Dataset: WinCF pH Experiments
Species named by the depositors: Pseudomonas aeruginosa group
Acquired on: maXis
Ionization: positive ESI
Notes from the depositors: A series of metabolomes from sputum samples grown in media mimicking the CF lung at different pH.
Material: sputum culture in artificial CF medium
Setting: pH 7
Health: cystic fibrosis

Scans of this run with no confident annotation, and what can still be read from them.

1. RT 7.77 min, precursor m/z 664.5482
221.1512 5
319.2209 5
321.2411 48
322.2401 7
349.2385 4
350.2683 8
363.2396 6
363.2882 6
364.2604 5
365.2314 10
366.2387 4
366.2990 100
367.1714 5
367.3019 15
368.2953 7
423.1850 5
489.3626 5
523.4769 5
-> Best ion formula, uncertain: C40H74NO6+. This scan alone may not settle the call.
Peak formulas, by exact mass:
  366.2990 C22H40NO3+
  365.2314 C21H33O5+
  363.2882 C23H39O3+
  350.2683 C21H36NO3+
  349.2385 C21H33O4+
  321.2411 C20H33O3+

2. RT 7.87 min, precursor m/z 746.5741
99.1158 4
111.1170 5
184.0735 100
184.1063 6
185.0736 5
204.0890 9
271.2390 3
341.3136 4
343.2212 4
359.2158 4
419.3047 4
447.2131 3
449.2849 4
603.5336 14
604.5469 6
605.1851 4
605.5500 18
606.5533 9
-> Best ion formula, uncertain: C41H81NO8P+.
Peak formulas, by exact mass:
  605.5500 C39H73O4+
  603.5336 C39H71O4+
  111.1170 C8H15+

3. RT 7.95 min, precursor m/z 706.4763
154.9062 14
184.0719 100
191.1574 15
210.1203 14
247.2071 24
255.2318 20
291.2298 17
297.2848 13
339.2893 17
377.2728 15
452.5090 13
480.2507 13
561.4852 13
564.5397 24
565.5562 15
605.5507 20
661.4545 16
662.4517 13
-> Losses from the precursor: CH3NO to 661.4545. No formula scored well. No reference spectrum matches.

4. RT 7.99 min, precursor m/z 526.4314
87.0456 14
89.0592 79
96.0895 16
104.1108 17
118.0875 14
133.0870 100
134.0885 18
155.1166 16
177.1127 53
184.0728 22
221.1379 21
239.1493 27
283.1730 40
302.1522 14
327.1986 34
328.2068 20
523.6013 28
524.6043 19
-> Best ion formula, uncertain: C27H60NO8+. The call may need more than this one scan.

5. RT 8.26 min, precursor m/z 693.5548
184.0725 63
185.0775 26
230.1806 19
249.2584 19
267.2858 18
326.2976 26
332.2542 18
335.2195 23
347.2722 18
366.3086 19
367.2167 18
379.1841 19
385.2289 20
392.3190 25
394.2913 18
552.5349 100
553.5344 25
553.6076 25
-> The ion is C37H78N2O7P+. This scan alone may not settle the call.
Peak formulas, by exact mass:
  552.5349 C35H70NO3+
  249.2584 C18H33+

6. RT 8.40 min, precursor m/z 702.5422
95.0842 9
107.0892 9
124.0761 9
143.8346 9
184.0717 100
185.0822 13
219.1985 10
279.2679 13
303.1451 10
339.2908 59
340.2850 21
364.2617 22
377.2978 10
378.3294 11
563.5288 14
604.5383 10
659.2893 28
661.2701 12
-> Best ion formula, uncertain: C39H77NO7P+.
Peak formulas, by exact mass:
  604.5383 C35H75NO4P+ (C4H2O3 lost)
  340.2850 C20H38NO3+
  339.2908 C21H39O3+
  279.2679 C19H35O+
  185.0822 C12H11NO+•
  124.0761 C7H10NO+

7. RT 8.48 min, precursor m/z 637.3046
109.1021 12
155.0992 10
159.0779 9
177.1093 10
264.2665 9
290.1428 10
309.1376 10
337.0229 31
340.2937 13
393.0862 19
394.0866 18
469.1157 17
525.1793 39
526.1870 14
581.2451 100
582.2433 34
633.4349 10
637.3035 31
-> Low-mass fragments fit 109.1021 C8H13+. No formula scored well. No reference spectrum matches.

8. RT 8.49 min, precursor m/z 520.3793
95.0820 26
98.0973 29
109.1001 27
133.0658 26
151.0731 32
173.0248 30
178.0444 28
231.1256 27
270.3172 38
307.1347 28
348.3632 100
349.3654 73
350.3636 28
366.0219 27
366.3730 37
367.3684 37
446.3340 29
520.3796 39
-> Best ion formula, uncertain: C27H55NO6P+. This scan alone may not settle the call.
